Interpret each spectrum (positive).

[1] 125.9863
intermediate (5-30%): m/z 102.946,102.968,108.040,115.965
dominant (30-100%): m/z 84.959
Likely calcium adduct ion: CaC3H4NO2+. (p = 0.74). RT 10.4 min.

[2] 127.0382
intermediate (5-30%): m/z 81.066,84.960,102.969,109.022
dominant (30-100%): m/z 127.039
Ion formula probably C6H7O3+. A better scan would help confirm this. RT 10.8 min.

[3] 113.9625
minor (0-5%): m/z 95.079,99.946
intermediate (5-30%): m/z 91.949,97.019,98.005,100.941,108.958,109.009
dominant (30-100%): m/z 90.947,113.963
Likely iron adduct ion: FeC2H4NO+. A better scan would help confirm this. (p = 0.92). RT 12.3 min.

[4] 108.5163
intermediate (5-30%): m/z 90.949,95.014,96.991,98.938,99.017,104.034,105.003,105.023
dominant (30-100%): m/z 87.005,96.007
No annotation. RT 12.5 min.

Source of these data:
Source given for the study: Homo sapiens
Instrument: maXis
Preparation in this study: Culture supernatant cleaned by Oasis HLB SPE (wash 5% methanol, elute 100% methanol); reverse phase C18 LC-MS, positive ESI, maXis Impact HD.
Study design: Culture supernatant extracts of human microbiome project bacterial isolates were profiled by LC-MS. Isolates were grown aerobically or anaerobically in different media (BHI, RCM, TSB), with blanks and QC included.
Medium: reinforced clostridial medium
Strain: Bifidobacterium sp. 12 1 47BFAA
Extract: SPE, 100% methanol elution
Setting: anaerobic
Method: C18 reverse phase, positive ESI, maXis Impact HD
Material: culture supernatant
Title: HMP cultures full set
Repository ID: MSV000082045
